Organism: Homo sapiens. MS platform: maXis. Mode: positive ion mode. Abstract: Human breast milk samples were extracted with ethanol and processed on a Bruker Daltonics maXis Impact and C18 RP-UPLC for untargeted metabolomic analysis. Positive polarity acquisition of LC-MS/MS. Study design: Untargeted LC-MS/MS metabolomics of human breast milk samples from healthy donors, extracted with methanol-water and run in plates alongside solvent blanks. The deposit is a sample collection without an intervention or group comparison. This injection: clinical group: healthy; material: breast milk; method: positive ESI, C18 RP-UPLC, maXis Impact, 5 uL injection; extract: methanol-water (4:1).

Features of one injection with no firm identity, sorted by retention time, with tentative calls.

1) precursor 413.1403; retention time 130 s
136.0629 999 C7H8N2O+•
136.0888 91
162.0415 608 C6H4N5O+
196.0018 55
198.9714 65
213.0925 59
246.0654 59
248.9935 55
259.0025 61
265.1437 71
273.1358 56 C14H17N4O2+
281.1028 142
322.9485 72
329.9669 69
337.1959 82
338.9372 61
359.2486 57
375.1998 79
What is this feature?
Likely N6-Threonylcarbamoyladenosine, CC(O)C(NC(=O)Nc1ncnc2c1ncn2C1OC(CO)C(O)C1O)C(=O)O (C15H20N6O8, [M+H]+). Class: Purine nucleosides.
Chance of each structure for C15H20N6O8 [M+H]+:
N6-Threonylcarbamoyladenosine, CC(O)C(NC(=O)Nc1ncnc2c1ncn2C1OC(CO)C(O)C1O)C(=O)O (0.74)
other (0.26)

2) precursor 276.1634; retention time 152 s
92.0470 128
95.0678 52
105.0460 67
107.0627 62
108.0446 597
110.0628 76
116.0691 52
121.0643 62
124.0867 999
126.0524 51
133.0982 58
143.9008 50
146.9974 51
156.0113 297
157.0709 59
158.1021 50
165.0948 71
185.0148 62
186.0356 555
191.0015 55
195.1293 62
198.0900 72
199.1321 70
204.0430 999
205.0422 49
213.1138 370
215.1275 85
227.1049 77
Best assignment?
No formula scored well. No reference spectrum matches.

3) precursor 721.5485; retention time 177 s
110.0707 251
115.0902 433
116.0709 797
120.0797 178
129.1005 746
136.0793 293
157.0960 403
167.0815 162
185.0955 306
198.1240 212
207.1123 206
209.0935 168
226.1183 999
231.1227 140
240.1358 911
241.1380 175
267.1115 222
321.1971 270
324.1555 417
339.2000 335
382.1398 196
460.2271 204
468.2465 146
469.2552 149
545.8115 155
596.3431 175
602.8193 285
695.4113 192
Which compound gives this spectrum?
Fragments with one fitting formula: 116.0709 C5H10NO2+, 110.0707 C5H8N3+. No formula scored well. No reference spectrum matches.

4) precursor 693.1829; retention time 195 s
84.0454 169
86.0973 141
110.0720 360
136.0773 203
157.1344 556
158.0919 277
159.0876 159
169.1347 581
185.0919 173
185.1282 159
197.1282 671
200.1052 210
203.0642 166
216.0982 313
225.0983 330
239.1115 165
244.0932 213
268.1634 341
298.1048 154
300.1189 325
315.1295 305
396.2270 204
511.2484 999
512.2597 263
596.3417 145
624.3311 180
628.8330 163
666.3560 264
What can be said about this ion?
Fragments with one fitting formula: 158.0919 C6H12N3O2+, 157.1344 C8H17N2O+. No formula scored well. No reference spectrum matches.

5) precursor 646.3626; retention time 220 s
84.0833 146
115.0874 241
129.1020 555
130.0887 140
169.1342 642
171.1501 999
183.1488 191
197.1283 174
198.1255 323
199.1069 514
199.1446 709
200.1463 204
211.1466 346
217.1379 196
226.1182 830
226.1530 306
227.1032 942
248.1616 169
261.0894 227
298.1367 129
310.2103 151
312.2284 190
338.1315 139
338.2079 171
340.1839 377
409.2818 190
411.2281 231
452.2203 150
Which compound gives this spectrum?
Fragments with one fitting formula: 171.1501 C9H19N2O+, 169.1342 C9H17N2O+, 115.0874 C5H11N2O+. No formula scored well. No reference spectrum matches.

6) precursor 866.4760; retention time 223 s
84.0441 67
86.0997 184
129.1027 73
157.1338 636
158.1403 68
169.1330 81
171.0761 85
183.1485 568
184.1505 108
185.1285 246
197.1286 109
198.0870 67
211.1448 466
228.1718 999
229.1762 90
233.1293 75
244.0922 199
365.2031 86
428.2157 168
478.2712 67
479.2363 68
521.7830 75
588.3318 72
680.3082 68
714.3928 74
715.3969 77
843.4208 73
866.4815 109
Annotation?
Fragments with one fitting formula: 171.0761 C7H11N2O3+, 157.1338 C8H17N2O+, 129.1027 C6H13N2O+, 84.0441 C4H6NO+. No formula scored well. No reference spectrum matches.

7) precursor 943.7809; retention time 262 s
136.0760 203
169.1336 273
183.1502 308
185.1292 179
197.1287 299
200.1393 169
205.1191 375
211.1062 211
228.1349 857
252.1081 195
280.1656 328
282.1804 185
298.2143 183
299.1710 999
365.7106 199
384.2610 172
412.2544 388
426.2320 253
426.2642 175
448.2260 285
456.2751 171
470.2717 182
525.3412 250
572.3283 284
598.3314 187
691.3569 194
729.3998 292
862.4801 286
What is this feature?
Fragments with one fitting formula: 169.1336 C9H17N2O+, 136.0760 C8H10NO+. No formula scored well. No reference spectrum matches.

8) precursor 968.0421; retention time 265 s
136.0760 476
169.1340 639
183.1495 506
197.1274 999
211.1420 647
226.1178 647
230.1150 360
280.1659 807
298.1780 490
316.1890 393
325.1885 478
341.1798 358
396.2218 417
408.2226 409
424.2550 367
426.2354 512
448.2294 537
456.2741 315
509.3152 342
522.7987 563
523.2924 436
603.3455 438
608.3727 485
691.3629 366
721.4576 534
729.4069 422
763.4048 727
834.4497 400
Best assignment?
Fragments with one fitting formula: 169.1340 C9H17N2O+, 136.0760 C8H10NO+. No formula scored well. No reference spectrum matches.

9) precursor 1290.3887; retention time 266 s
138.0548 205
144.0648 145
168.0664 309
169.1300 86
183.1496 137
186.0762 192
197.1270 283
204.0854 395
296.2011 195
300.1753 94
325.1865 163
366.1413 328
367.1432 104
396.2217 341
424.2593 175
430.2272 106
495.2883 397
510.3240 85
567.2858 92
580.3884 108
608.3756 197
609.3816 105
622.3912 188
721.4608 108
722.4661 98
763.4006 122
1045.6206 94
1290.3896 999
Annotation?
Fragments with one fitting formula: 168.0664 C8H10NO3+, 144.0648 C6H10NO3+. No formula scored well. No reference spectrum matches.

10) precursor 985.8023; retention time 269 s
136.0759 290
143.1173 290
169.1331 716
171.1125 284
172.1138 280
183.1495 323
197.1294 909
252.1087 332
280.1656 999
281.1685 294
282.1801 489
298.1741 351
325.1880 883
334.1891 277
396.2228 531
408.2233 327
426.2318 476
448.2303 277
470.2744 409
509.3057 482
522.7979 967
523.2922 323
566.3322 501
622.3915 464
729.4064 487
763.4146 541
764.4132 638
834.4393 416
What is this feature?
Fragments with one fitting formula: 136.0759 C8H10NO+. No formula scored well. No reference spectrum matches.

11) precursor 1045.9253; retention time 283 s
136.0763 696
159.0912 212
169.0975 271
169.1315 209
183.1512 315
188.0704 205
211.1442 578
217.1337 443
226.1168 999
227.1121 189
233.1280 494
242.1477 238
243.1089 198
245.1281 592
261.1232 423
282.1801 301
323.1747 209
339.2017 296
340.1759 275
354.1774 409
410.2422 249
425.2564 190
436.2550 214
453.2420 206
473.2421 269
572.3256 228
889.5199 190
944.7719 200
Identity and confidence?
Fragments with one fitting formula: 159.0912 C10H11N2+, 136.0763 C8H10NO+. No formula scored well. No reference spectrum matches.

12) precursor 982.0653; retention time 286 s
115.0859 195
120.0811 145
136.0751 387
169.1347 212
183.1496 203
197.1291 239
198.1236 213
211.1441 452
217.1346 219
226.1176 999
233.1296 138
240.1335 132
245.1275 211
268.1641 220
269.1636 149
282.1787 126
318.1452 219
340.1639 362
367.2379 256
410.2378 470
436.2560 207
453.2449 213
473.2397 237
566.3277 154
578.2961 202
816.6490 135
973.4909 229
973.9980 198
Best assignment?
Fragments with one fitting formula: 120.0811 C8H10N+, 115.0859 C5H11N2O+. No formula scored well. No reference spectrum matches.

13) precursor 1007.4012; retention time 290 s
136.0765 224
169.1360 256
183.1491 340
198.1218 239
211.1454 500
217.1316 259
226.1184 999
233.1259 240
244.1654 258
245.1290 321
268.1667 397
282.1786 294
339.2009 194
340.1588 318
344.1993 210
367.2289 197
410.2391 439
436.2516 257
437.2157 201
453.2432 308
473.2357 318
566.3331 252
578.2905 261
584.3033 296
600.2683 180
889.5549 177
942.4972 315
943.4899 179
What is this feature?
Fragments with one fitting formula: 136.0765 C8H10NO+. No formula scored well. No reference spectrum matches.

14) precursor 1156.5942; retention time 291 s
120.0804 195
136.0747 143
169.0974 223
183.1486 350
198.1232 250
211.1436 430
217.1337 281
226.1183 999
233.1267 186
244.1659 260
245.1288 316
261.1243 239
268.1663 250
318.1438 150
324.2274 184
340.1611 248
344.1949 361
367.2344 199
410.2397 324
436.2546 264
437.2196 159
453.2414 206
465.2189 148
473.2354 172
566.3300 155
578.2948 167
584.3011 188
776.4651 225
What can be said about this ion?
Fragments with one fitting formula: 120.0804 C8H10N+. No formula scored well. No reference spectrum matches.

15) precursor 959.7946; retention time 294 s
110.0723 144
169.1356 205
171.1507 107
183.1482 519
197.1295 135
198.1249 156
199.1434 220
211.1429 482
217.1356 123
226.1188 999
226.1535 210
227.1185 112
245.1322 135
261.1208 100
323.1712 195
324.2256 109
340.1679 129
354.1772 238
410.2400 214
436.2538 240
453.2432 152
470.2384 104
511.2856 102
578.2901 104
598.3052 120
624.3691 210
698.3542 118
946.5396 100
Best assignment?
No formula scored well. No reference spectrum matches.
